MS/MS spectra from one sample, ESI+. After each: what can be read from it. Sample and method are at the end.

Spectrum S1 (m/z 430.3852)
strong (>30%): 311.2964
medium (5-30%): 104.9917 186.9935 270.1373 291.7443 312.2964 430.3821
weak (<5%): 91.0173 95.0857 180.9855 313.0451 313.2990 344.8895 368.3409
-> Ion formula probably C25H52NO4+. A better scan would help confirm this. Estimated probability 0.80. Elutes at 7.4 min.
Peaks:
  95.0857: C7H11+
  311.2964: C20H39O2+ (C5H13NO2 lost)

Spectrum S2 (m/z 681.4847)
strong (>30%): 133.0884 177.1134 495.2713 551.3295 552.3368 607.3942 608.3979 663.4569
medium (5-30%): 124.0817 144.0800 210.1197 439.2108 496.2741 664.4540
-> Ion formula probably C42H67NO4P+. The selected precursor is its M+1 isotope peak. Estimated probability 0.67. Elutes at 9.8 min.

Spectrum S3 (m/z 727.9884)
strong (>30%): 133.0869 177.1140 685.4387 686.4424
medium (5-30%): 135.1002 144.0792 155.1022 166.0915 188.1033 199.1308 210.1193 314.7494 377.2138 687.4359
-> Low-mass fragments fit 135.1002 C6H15O3+. Elutes at 9.7 min.

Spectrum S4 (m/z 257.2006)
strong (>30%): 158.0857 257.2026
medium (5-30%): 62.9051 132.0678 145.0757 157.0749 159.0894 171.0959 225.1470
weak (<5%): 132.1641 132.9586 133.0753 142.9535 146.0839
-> Candidate ion formulas, none certain: C17H25N2+, score 0.40. Elutes at 5.5 min.

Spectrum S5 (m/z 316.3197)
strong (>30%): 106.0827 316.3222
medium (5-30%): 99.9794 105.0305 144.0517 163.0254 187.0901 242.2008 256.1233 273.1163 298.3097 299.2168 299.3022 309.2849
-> Ion formula probably C19H42NO2+. Much of the strong signal is not assigned to this ion. Elutes at 6.2 min.

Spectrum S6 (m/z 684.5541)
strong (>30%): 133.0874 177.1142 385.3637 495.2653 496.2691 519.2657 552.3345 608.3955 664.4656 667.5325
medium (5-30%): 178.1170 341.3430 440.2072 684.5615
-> Losses from the precursor: NH3 to 667.5325. Elutes at 10.2 min.

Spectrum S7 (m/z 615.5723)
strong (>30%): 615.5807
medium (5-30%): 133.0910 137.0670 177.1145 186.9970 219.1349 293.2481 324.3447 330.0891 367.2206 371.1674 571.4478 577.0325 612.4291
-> Ion formula probably C38H76N2NaO2+. Another ion of the same compound would help confirm this. Elutes at 10.2 min.

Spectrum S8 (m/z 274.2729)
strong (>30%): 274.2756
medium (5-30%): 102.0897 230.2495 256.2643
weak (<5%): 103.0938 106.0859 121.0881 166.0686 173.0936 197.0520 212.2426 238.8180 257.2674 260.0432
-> Ion formula probably C16H36NO2+. Elutes at 5.2 min.

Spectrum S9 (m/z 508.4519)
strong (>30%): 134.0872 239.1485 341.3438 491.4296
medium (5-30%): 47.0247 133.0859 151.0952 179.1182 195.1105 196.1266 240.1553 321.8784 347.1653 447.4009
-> Losses from the precursor: NH3 to 491.4296. Elutes at 10.3 min.

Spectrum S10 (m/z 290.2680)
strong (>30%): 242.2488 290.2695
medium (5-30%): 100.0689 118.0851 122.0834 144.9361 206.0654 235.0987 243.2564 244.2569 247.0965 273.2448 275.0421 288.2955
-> Ion formula probably C16H36NO3+. Estimated probability 0.69. Elutes at 5.3 min.
Peaks:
  118.0851: C5H12NO2+ (C11H24O lost)
  242.2488: C15H32NO+ (CH4O2 lost)
  273.2448: C16H33O3+ (NH3 lost)
  290.2695: precursor
Chance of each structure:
  hydroxyhexadecanoate, CCCCCCCCCCCCCCC(O)C(=O)O as [M+NH4]+ (0.10)
  N,N-bis(2-hydroxyethyl)dodecan-1-amine oxide, CCCCCCCCCCCC[N+]([O-])(CCO)CCO as [M+H]+ (0.05)
  not listed (0.85)

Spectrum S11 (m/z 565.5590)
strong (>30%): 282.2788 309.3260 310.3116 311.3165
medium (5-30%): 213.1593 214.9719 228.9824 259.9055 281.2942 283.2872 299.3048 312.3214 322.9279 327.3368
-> [M+H]+ of C36H72N2O2; a weak lead is N-[2-(hexadecanoylamino)ethyl]octadecanamide, CCCCCCCCCCCCCCCCCC(=O)NCCNC(=O)CCCCCCCCCCCCCCC or something close to it. A better scan would help confirm this. Estimated probability 0.68. Elutes at 9.0 min.
Peaks:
  213.1593: C11H21N2O2+
  281.2942: C18H37N2+
  282.2788: C18H36NO+
  299.3048: C18H39N2O+
  309.3260: C20H41N2+
  310.3116: C20H40NO+
  327.3368: C20H43N2O+
Chance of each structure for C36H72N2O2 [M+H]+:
  N-[2-(hexadecanoylamino)ethyl]octadecanamide, CCCCCCCCCCCCCCCCCC(=O)NCCNC(=O)CCCCCCCCCCCCCCC (0.68)
  not listed (0.32)

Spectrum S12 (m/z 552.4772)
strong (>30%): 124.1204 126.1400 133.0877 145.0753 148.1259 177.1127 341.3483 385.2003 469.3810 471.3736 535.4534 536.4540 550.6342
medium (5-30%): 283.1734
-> Losses from the precursor: NH3 to 535.4534. Elutes at 10.3 min.

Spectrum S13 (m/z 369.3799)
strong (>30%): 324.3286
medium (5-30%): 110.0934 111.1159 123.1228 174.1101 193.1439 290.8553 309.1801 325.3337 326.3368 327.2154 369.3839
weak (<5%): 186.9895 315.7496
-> Candidate ion formulas, none certain: C23H49N2O+, score 0.12. Low-mass fragments fit 111.1159 C8H15+. Elutes at 7.2 min.

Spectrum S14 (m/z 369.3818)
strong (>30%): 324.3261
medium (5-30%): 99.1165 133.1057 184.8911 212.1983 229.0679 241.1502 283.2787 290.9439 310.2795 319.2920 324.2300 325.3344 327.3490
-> Ion formula probably C23H49N2O+. Estimated probability 0.69. Elutes at 7.6 min.
Peaks:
  99.1165: C7H15+
  324.3261: C21H42NO+ (C2H7N lost)
Chance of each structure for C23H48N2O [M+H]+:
  Stearamidopropyl dimethylamine, CCCCCCCCCCCCCCCCCC(=O)NCCCN(C)C (0.32)
  N-[3-(dimethylamino)propyl]-16-methylheptadecanamide, CC(C)CCCCCCCCCCCCCCC(=O)NCCCN(C)C (0.06)
  not listed (0.62)

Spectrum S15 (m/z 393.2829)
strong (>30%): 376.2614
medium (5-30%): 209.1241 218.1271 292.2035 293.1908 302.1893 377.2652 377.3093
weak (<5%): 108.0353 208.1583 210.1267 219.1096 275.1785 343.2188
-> [M+NH4]+ of C21H33N3O3; best candidate, uncertain: CC(C)(C)C(=O)Nc1cc(NC(=O)C(C)(C)C)cc(NC(=O)C(C)(C)C)c1. Estimated probability 0.63. Elutes at 6.1 min.
Peaks:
  218.1271: C12H16N3O+ (C9H21NO2 lost)
  275.1785: C16H23N2O2+ (C5H14N2O lost)
  292.2035: C16H26N3O2+ (C5H11NO lost)
  376.2614: C21H34N3O3+ (NH3 lost)
Chance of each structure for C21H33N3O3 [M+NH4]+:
  CC(C)(C)C(=O)Nc1cc(NC(=O)C(C)(C)C)cc(NC(=O)C(C)(C)C)c1 (0.63)
  N-[3,5-bis(2-methylbutanoylamino)phenyl]-2-methylbutanamide, CCC(C)C(=O)Nc1cc(NC(=O)C(C)CC)cc(NC(=O)C(C)CC)c1 (0.05)
  not listed (0.32)

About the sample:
Instrument: impact
Sample: material: sea surface water; method: injection 20 uL; extract: carbon solid-phase filter
Dataset: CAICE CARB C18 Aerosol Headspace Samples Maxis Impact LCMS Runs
Keywords: CAICE
MassIVE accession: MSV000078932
